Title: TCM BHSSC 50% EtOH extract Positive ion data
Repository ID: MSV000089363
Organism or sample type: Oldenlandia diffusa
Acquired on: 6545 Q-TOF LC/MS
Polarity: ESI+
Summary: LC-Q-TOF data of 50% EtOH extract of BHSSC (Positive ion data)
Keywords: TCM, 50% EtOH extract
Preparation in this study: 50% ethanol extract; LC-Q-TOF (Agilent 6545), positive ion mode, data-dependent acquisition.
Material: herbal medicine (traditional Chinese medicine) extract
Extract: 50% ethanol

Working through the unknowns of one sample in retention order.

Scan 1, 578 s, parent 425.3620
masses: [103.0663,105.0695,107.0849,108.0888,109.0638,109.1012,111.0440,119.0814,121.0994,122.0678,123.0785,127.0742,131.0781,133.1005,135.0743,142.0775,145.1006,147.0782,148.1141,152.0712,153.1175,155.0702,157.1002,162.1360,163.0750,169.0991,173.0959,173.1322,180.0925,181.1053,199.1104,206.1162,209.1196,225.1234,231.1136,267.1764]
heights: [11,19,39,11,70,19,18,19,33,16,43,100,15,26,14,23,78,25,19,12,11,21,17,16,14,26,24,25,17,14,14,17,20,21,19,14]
Best ion formula, uncertain: C26H49O4+.
Candidates for C26H48O4 [M+H]+, with the chance of each: DINCH, CC(C)CCCCCCOC(=O)C1CCCCC1C(=O)OCCCCCCC(C)C 0.25 | something else 0.75
Peak assignments: 173.1322 C13H17+ | 173.0959 C12H13O+ | 163.0750 C10H11O2+ | 157.1002 C12H13+ | 155.0702 C8H11O3+ | 145.1006 C11H13+ | 142.0775 C11H10+• | 127.0742 C7H11O2+ | 111.0440 C6H7O2+ | 109.1012 C8H13+ | 109.0638 C7H9O+ | 107.0849 C8H11+ | 105.0695 C8H9+

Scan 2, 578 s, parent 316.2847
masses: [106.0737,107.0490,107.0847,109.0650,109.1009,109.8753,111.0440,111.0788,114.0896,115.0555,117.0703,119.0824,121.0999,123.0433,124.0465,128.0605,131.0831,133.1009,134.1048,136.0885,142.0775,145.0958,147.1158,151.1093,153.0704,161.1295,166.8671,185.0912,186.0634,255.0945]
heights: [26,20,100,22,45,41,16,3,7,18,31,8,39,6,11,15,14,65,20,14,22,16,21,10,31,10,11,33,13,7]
Best ion formula, uncertain: C18H38NO3+.
Peak assignments: 147.1158 C11H15+ | 136.0885 C9H12O+• | 117.0703 C9H9+ | 111.0440 C6H7O2+ | 109.1009 C8H13+ | 109.0650 C7H9O+ | 107.0847 C8H11+ | 107.0490 C7H7O+

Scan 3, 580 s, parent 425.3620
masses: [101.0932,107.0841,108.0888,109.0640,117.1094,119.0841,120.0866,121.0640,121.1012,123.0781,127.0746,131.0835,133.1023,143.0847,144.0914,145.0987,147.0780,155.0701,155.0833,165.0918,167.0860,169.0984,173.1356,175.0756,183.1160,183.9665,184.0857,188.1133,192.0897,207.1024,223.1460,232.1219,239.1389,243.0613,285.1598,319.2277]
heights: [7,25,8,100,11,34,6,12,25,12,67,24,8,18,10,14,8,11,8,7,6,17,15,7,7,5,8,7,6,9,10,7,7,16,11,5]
Best ion formula, uncertain: C26H49O4+.
Candidates for C26H48O4 [M+H]+, with the chance of each: DINCH, CC(C)CCCCCCOC(=O)C1CCCCC1C(=O)OCCCCCCC(C)C 0.25 | dinonyl cyclohexane-1,2-dicarboxylate, CCCCCCCCCOC(=O)C1CCCCC1C(=O)OCCCCCCCCC 0.05 | something else 0.70
Peak assignments: 183.1160 C14H15+ | 155.0701 C8H11O3+ | 143.0847 C11H11+ | 127.0746 C7H11O2+ | 121.0640 C8H9O+ | 119.0841 C9H11+ | 109.0640 C7H9O+

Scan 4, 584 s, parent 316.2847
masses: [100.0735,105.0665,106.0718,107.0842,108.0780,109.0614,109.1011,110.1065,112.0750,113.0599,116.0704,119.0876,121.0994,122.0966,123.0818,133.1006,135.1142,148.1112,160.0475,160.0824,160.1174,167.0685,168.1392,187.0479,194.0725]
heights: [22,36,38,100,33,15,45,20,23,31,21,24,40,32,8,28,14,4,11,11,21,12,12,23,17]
Best ion formula, uncertain: C18H38NO3+. Much of the strong signal is not assigned to this ion.

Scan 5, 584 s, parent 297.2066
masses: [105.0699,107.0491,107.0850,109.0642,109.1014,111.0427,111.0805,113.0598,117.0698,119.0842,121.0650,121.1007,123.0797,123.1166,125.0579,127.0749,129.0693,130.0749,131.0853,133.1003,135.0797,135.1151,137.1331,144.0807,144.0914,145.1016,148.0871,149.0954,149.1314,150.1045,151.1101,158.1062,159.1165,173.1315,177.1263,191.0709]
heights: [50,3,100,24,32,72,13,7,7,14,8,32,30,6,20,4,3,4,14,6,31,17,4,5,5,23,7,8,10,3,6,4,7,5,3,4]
Ion C17H29O4+, likely [M+H]+ of C17H28O4; structure open.
Peak assignments: 159.1165 C12H15+ | 149.1314 C11H17+ | 149.0954 C10H13O+ | 145.1016 C11H13+ | 135.0797 C9H11O+ | 131.0853 C10H11+ | 123.1166 C9H15+ | 123.0797 C8H11O+ | 121.0650 C8H9O+ | 119.0842 C9H11+ | 117.0698 C9H9+ | 113.0598 C6H9O2+ | 111.0805 C7H11O+ | 111.0427 C6H7O2+ | 109.1014 C8H13+ | 109.0642 C7H9O+ | 107.0850 C8H11+ | 105.0699 C8H9+

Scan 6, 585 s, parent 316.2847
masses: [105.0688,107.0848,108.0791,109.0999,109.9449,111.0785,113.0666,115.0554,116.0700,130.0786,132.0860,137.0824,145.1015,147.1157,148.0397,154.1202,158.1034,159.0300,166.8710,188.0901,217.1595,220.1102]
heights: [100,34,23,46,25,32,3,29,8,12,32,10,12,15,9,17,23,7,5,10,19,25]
Composition C18H38NO3+; not identified further.

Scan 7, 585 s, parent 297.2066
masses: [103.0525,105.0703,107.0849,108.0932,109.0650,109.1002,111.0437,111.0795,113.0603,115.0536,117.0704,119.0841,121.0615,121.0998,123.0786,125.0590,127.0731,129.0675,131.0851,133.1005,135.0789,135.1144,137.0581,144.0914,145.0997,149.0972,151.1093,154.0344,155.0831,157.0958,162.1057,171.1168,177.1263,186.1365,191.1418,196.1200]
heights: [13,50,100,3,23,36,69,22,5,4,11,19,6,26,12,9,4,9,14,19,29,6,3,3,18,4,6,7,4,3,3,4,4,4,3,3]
Ion C17H29O4+, likely [M+H]+ of C17H28O4; structure open.
Peak assignments: 177.1263 C12H17O+ | 145.0997 C11H13+ | 131.0851 C10H11+ | 125.0590 C7H9O2+ | 119.0841 C9H11+ | 117.0704 C9H9+ | 115.0536 C9H7+ | 113.0603 C6H9O2+ | 111.0795 C7H11O+ | 111.0437 C6H7O2+ | 109.1002 C8H13+ | 109.0650 C7H9O+ | 107.0849 C8H11+ | 105.0703 C8H9+

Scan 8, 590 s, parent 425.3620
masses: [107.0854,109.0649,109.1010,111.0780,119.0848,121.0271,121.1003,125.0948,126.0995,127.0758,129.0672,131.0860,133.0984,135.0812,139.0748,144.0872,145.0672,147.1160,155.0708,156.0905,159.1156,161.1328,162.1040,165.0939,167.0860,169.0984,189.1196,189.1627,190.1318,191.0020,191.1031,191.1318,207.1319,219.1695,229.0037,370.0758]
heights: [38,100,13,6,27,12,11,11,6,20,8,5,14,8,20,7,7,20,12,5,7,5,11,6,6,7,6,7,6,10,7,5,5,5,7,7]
Best ion formula, uncertain: C26H49O4+.
Candidates for C26H48O4 [M+H]+, with the chance of each: DINCH, CC(C)CCCCCCOC(=O)C1CCCCC1C(=O)OCCCCCCC(C)C 0.20 | something else 0.80
Peak assignments: 189.1627 C14H21+ | 162.1040 C11H14O+• | 161.1328 C12H17+ | 159.1156 C12H15+ | 147.1160 C11H15+ | 139.0748 C8H11O2+ | 131.0860 C10H11+ | 127.0758 C7H11O2+ | 125.0948 C8H13O+ | 121.0271 C7H5O2+ | 119.0848 C9H11+ | 109.1010 C8H13+ | 109.0649 C7H9O+ | 107.0854 C8H11+

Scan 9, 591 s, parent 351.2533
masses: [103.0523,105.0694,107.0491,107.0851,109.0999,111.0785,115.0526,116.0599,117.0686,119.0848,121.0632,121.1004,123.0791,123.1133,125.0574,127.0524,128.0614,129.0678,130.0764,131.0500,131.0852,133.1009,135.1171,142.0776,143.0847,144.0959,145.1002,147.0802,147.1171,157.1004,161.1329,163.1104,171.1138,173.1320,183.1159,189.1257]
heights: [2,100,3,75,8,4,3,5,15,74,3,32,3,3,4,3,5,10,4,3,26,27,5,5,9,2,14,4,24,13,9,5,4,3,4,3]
Ion C21H35O4+, likely [M+H]+ of C21H34O4; structure open.
Peak assignments: 163.1104 C11H15O+ | 161.1329 C12H17+ | 157.1004 C12H13+ | 147.1171 C11H15+ | 147.0802 C10H11O+ | 145.1002 C11H13+ | 143.0847 C11H11+ | 135.1171 C10H15+ | 131.0852 C10H11+ | 119.0848 C9H11+ | 117.0686 C9H9+ | 109.0999 C8H13+ | 107.0851 C8H11+ | 105.0694 C8H9+

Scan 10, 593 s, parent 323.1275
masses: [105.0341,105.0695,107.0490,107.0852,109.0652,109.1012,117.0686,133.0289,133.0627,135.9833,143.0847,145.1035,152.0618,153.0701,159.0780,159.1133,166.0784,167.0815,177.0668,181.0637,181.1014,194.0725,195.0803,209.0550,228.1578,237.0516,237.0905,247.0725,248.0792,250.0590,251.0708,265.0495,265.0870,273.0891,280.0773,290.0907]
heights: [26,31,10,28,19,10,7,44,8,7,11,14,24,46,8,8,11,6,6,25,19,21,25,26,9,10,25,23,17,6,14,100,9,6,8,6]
Best ion formula, uncertain: C20H19O4+.
Peak assignments: 273.0891 C19H13O2+ (loss of CH6O2) | 265.0495 C16H9O4+ (loss of C4H10) | 251.0708 C16H11O3+ (loss of C4H8O) | 237.0905 C16H13O2+ (loss of C4H6O2) | 195.0803 C14H11O+ | 194.0725 C14H10O+• | 181.1014 C14H13+ | 181.0637 C13H9O+ | 153.0701 C12H9+ | 152.0618 C12H8+• | 143.0847 C11H11+ | 133.0289 C8H5O2+ | 117.0686 C9H9+ | 109.1012 C8H13+ | 109.0652 C7H9O+ | 107.0852 C8H11+ | 107.0490 C7H7O+ | 105.0695 C8H9+ | 105.0341 C7H5O+

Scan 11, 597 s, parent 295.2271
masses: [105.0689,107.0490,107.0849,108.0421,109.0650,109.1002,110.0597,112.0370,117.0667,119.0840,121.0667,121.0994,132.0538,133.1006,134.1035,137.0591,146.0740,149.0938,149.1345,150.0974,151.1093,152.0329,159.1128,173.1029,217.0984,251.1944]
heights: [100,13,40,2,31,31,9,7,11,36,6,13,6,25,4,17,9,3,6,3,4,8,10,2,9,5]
Composition C18H31O3+; not identified further. A better scan would help confirm this.
Peak assignments: 137.0591 C8H9O2+ | 109.1002 C8H13+ | 109.0650 C7H9O+ | 107.0849 C8H11+ | 107.0490 C7H7O+ | 105.0689 C8H9+

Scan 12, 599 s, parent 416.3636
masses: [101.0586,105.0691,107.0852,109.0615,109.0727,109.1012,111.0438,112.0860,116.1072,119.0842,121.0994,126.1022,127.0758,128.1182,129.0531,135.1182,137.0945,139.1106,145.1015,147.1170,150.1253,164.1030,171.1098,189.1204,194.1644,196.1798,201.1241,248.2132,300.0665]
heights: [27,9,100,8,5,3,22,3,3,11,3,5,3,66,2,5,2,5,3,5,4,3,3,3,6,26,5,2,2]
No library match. Formula candidates: C26H46N3O+ (score 0.45, explains 70%). By mass alone: 119.0842 C9H11+, 111.0438 C6H7O2+, 107.0852 C8H11+, 105.0691 C8H9+.

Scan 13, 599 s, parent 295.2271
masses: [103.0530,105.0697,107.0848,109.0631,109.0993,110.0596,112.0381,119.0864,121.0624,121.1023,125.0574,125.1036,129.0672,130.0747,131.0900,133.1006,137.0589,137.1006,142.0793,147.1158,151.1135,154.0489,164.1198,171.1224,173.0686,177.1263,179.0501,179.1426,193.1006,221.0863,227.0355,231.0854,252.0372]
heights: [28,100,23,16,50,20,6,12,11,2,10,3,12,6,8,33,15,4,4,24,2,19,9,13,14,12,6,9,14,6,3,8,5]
Ion C18H31O3+, likely [M+H]+ of C18H30O3; structure open.
Peak assignments: 179.1426 C12H19O+ | 177.1263 C12H17O+ | 147.1158 C11H15+ | 137.0589 C8H9O2+ | 107.0848 C8H11+ | 105.0697 C8H9+ | 103.0530 C8H7+

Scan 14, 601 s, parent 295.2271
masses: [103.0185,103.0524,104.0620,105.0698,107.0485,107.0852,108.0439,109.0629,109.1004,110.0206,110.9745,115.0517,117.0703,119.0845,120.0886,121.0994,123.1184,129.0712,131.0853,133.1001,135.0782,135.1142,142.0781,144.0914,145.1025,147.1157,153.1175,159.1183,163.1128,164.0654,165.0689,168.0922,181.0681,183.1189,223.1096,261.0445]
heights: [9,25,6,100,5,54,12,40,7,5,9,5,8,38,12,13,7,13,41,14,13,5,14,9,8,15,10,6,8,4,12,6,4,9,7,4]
Ion C18H31O3+, likely [M+H]+ of C18H30O3; structure open. A better scan would help confirm this.
Peak assignments: 147.1157 C11H15+ | 142.0781 C11H10+• | 131.0853 C10H11+ | 119.0845 C9H11+ | 117.0703 C9H9+ | 109.1004 C8H13+ | 107.0852 C8H11+ | 107.0485 C7H7O+ | 105.0698 C8H9+

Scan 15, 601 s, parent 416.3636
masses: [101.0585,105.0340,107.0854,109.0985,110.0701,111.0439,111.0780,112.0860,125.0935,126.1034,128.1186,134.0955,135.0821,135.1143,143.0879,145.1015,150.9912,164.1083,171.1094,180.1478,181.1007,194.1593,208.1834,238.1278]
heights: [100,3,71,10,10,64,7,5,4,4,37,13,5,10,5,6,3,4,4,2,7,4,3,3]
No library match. Formula: undetermined. By mass alone: 145.1015 C11H13+, 134.0955 C9H12N+, 112.0860 C5H10N3+, 111.0439 C6H7O2+, 110.0701 C5H8N3+, 107.0854 C8H11+.

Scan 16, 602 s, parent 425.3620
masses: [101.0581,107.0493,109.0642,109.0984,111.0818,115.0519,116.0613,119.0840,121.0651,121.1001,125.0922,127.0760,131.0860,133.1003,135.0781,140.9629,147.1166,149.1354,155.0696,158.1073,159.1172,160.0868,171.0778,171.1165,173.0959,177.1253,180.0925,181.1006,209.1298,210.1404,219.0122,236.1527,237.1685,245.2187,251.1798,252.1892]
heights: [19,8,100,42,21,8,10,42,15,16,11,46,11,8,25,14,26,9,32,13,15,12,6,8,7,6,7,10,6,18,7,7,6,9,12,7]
Tentatively DINCH, CC(C)CCCCCCOC(=O)C1CCCCC1C(=O)OCCCCCCC(C)C (C26H48O4, [M+H]+).
